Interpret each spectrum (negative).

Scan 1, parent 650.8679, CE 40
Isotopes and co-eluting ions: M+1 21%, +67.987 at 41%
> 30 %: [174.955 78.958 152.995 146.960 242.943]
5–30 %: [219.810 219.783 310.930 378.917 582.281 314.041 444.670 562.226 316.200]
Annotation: Reads as inorganic or metal-containing ion. Eluted at 612 s.

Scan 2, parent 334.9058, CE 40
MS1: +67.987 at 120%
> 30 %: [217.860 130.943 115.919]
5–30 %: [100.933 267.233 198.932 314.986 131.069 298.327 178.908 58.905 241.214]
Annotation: Reads as inorganic or metal-containing ion. Eluted at 612 s.

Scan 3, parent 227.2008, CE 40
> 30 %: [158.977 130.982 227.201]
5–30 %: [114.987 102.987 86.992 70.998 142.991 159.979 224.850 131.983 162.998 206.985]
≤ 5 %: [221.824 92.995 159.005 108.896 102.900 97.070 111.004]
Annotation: Ion formula probably C14H27O2-. Possibly formed in the source. Some main peaks are unassigned, so the spectrum may be mixed. The spectrum may be mixed. Eluted at 612 s.

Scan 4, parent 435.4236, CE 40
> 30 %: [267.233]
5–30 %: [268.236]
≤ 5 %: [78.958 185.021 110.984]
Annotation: Tentative formulas, best first: C29H55O2- (score 0.25, explains 55%). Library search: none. The spectrum may be mixed. Eluted at 612 s.

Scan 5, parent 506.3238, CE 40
> 30 %: [267.233 [C17H31O2-]]
5–30 %: [152.995 [C3H6O5P-] 78.958 [O3P-] 295.264 [C19H35O2-]]
≤ 5 %: [218.173 268.236 238.048 [C7H13NO6P-]]
Annotation: Ion formula probably C25H49NO7P-. The spectrum may be mixed. Eluted at 612 s.

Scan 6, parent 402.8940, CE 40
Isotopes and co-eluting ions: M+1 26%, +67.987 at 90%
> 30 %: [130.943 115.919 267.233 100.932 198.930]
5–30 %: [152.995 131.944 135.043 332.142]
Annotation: Reads as inorganic or metal-containing ion. Eluted at 613 s.

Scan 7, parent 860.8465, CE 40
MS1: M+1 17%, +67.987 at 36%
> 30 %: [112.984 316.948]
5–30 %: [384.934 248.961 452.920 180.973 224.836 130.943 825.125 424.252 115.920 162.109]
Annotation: Likely salt cluster ion: C13H9O22F6Na10-. Eluted at 613 s.

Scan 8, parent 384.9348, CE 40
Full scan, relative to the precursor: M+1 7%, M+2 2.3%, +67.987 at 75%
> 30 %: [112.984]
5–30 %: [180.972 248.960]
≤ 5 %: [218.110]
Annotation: Likely salt cluster ion: C6O6F9Na2-. Eluted at 613 s.

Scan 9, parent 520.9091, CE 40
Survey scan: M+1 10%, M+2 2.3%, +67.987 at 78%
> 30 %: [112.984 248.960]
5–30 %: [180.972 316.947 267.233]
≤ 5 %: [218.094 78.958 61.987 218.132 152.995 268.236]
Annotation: Reads as inorganic or metal-containing ion. Eluted at 613 s.

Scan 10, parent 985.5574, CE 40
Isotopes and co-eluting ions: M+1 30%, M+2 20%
> 30 %: [152.995 78.958 [O3P-] 227.201 [C14H27O2-] 267.233 [C17H31O2-]]
5–30 %: [985.552 [precursor] 520.267 560.299 [C27H47NO9P-] 96.968 [H2O4P-]]
≤ 5 %: [379.750 224.850 931.126 818.772]
Annotation: C46H87N2O16P2-; most likely C23H44NO8P as [2M-H]-. No structure assigned. Likely class: Glycerophospholipids. This ion alone may not settle the call. Eluted at 613 s.

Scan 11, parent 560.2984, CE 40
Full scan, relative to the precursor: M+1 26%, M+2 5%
> 30 %: [267.233 [C17H31O2-] 560.299 [precursor] 152.995 [C3H6O5P-] 78.958 [O3P-]]
5–30 %: [295.264 [C19H35O2-] 292.060 492.309 96.968 [H2O4P-]]
≤ 5 %: [268.234 218.277]
Annotation: C27H47NO9P-; most likely C27H48NO9P as [M-H]-. No structure assigned. Eluted at 613 s.

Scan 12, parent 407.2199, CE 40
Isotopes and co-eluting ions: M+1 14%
> 30 %: [152.995 [C3H6O5P-] 78.958 [O3P-] 407.221 [precursor]]
5–30 %: [220.920 220.896 339.201 313.377]
≤ 5 %: [111.852]
Annotation: Tentatively the lipid LPA 16:1 (C19H37O7P, [M-H]-). Eluted at 614 s.

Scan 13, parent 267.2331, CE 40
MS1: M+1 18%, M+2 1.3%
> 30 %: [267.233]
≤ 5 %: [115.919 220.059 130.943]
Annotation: The ion is C17H31O2-. Possibly formed in the source. Eluted at 614 s.

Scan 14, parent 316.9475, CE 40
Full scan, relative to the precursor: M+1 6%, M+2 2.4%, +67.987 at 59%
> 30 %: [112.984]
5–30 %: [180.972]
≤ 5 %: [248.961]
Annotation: Likely salt cluster ion: C5HO6F6Na2-. Eluted at 614 s.

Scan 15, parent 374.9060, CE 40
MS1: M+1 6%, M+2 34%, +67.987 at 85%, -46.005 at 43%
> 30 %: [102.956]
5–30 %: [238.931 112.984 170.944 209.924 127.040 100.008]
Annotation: Likely salt cluster ion: C5H5O10ClNa5-. Eluted at 614 s.

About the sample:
Organism: Edwardsiella tarda
Instrument: Agilent 6470A
Treatment: exogenous L-arginine
Time: 5 h
Material: Bacterial cells
Medium: M9 minimal medium
Strain: ATCC 15947
This injection: sample source: Wild-type
Title: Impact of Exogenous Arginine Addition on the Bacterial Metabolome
